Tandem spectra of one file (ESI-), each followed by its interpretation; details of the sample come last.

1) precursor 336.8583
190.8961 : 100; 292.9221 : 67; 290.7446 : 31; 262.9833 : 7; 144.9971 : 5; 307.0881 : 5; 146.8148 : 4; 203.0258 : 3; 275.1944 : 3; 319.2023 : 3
Likely inorganic or metal-containing ion. (p = 0.65). Elutes at 8.3 min. CE 35.

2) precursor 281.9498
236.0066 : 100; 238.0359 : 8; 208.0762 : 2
Ion formula probably C9H7Cl3NO3-. A better scan would help confirm this. Much of the strong signal is not assigned to this ion. Elutes at 8.5 min. CE 35.

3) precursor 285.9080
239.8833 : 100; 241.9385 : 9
Likely inorganic or metal-containing ion. (p = 0.65). Elutes at 8.5 min. CE 35.

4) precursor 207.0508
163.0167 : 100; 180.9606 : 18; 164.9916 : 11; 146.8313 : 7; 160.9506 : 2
Ion formula probably C7H11O7-. A better scan would help confirm this. Much of the strong signal is not assigned to this ion. Elutes at 8.6 min. CE 35.

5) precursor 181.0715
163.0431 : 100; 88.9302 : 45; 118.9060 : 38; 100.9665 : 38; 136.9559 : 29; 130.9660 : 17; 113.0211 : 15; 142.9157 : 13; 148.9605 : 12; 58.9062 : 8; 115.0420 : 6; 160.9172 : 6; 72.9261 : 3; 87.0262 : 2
Ion formula probably C6H13O6-. Much of the strong signal is not assigned to this ion. Elutes at 8.7 min. CE 35.

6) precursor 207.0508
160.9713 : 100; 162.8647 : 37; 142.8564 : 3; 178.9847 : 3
Ion formula probably C7H11O7-. A better scan would help confirm this. Much of the strong signal is not assigned to this ion. Elutes at 8.8 min. CE 35.

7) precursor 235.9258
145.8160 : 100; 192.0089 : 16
Likely inorganic or metal-containing ion. (p = 0.65). Elutes at 8.8 min. CE 35.

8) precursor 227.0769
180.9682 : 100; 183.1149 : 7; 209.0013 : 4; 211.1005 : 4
Ion formula probably C7H15O8-. This ion alone may not settle the call. Much of the strong signal is not assigned to this ion. The spectrum may be mixed. Elutes at 8.8 min. CE 35.

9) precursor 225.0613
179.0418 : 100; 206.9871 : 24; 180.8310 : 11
Ion formula probably C7H13O8-. A better scan would help confirm this. Much of the strong signal is not assigned to this ion. Elutes at 8.8 min. CE 35.

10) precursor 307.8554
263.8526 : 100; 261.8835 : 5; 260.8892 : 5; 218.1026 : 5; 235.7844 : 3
Likely inorganic or metal-containing ion. (p = 0.65). Elutes at 8.8 min. CE 35.

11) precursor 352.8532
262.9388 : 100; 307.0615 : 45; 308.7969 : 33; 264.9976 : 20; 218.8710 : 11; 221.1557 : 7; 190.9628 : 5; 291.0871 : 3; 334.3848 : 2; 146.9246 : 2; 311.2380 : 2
Likely inorganic or metal-containing ion. A better scan would help confirm this. (p = 0.78). Elutes at 8.9 min. CE 35.

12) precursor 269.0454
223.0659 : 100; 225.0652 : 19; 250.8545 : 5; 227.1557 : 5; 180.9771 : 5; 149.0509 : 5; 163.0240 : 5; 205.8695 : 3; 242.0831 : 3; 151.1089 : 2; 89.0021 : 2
Ion formula probably C15H9O5-. A better scan would help confirm this. Much of the strong signal is not assigned to this ion. The spectrum may be mixed. Elutes at 8.9 min. CE 35.

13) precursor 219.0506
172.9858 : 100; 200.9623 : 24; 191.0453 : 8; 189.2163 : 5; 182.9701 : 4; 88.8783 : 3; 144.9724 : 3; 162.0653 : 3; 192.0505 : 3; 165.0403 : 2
Ion formula probably C8H11O7-. A better scan would help confirm this. Much of the strong signal is not assigned to this ion. Elutes at 8.9 min. CE 35.

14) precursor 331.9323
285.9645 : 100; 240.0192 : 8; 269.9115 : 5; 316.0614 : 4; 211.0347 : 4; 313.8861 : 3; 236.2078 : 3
Likely inorganic or metal-containing ion. (p = 0.65). Elutes at 8.9 min. CE 35.

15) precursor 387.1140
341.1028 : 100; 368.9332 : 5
Ion formula probably C13H23O13-. Elutes at 9.0 min. CE 35.

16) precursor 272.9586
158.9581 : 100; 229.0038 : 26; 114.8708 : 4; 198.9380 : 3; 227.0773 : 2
Likely inorganic or metal-containing ion. (p = 0.65). Elutes at 9.2 min. CE 35.

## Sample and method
Listed for the study as a whole: Petroselinum crispum, blank sample
MS platform: LTQ-FT (Thermo Fisher Scientific)
Sample: treatment: cultivation shelf grown; organism: Petroselinum crispum; cultivar: Paramount
Study: LC-MS analysis of parsley
